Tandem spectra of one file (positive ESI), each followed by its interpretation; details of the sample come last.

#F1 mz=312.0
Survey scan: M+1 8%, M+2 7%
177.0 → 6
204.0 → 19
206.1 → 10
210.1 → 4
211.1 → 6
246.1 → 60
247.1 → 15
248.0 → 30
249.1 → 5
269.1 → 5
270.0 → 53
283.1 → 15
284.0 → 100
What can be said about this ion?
Likely inorganic or metal-containing ion. A better scan would help confirm this. tR 4.6 min. CE 35.

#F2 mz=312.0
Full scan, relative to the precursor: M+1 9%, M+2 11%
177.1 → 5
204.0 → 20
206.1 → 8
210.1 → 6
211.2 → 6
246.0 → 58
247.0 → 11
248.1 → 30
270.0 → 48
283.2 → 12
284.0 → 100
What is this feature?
Likely inorganic or metal-containing ion. A better scan would help confirm this. tR 4.6 min. CE 35.

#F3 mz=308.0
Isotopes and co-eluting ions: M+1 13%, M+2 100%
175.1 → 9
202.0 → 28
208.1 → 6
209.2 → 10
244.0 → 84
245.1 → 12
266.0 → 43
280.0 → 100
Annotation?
Likely inorganic or metal-containing ion. A better scan would help confirm this. tR 4.7 min. CE 35.

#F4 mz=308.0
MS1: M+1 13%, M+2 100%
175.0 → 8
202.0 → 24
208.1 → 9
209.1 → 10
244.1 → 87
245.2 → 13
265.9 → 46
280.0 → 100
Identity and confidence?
Likely inorganic or metal-containing ion. A better scan would help confirm this. tR 4.6 min. CE 35.

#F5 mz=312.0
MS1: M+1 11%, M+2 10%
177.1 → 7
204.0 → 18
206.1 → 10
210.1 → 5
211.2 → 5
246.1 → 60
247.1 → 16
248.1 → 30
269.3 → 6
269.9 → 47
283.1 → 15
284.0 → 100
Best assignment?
Likely inorganic or metal-containing ion. A better scan would help confirm this. tR 4.6 min. CE 35.

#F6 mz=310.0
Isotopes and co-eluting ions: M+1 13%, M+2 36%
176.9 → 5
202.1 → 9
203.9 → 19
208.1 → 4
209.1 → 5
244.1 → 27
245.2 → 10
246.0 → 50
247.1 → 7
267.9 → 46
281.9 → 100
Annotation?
Likely inorganic or metal-containing ion. A better scan would help confirm this. tR 4.6 min. CE 35.

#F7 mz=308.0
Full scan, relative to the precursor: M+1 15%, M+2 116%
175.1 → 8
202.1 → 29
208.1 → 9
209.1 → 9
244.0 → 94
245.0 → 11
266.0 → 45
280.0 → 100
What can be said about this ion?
Likely inorganic or metal-containing ion. A better scan would help confirm this. tR 4.7 min. CE 35.

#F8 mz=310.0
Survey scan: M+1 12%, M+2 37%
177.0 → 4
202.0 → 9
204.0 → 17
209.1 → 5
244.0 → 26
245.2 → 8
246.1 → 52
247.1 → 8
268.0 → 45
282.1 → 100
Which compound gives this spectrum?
Likely inorganic or metal-containing ion. A better scan would help confirm this. tR 4.6 min. CE 35.

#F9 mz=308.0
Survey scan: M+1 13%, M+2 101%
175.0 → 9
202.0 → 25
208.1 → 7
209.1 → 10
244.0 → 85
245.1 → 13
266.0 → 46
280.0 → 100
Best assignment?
Likely inorganic or metal-containing ion. tR 4.7 min. CE 35.

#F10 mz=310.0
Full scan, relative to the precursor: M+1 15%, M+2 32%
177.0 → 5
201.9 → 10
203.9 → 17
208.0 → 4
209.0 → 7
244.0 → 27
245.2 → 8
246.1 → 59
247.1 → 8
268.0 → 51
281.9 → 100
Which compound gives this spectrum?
Likely inorganic or metal-containing ion. A better scan would help confirm this. tR 4.7 min. CE 35.

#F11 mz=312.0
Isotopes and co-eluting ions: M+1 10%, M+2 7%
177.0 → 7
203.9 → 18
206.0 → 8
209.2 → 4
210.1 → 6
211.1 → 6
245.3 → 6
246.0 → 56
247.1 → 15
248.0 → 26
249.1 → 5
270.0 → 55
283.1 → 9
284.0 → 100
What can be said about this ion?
Likely inorganic or metal-containing ion. A better scan would help confirm this. tR 4.7 min. CE 35.

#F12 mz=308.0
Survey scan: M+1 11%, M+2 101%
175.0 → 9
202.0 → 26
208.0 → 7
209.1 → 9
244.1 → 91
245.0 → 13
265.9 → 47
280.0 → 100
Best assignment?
Likely inorganic or metal-containing ion. A better scan would help confirm this. tR 4.6 min. CE 35.

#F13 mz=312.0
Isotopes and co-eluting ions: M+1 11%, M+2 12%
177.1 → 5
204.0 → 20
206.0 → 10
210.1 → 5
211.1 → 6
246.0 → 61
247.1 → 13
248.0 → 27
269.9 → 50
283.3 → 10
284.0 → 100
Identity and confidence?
Likely inorganic or metal-containing ion. A better scan would help confirm this. tR 4.7 min. CE 35.

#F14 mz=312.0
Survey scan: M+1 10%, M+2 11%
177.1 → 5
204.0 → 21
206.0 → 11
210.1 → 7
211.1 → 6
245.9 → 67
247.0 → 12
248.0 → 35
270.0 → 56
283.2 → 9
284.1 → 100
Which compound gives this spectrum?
Likely inorganic or metal-containing ion. A better scan would help confirm this. tR 4.6 min. CE 35.

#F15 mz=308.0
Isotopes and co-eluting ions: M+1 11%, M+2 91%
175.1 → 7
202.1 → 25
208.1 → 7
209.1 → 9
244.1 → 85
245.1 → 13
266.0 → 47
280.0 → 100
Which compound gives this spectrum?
Likely inorganic or metal-containing ion. A better scan would help confirm this. tR 4.7 min. CE 35.

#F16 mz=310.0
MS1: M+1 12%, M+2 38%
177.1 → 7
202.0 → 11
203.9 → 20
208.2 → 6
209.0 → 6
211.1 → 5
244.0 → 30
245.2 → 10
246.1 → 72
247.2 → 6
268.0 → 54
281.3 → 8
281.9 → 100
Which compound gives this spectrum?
Likely inorganic or metal-containing ion. A better scan would help confirm this. tR 4.7 min. CE 35.

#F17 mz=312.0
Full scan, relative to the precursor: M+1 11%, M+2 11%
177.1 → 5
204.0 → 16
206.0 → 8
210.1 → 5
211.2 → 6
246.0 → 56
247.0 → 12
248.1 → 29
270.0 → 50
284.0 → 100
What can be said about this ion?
Likely inorganic or metal-containing ion. A better scan would help confirm this. tR 4.7 min. CE 35.

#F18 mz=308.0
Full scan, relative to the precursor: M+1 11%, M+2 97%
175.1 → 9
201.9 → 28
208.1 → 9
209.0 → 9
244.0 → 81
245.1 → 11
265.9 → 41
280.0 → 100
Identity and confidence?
Likely inorganic or metal-containing ion. A better scan would help confirm this. tR 4.6 min. CE 35.

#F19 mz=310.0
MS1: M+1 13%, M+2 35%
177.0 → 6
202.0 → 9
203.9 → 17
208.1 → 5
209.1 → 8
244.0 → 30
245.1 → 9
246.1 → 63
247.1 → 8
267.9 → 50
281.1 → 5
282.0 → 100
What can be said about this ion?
Likely inorganic or metal-containing ion. A better scan would help confirm this. tR 4.6 min. CE 35.

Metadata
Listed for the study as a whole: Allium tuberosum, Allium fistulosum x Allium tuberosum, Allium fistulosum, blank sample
Mass spectrometer: LTQ-FT (Thermo Fisher Scientific)
Sample metadata: tissue: leaf; organism: Allium tuberosum; cultivar: Kinumidori
Data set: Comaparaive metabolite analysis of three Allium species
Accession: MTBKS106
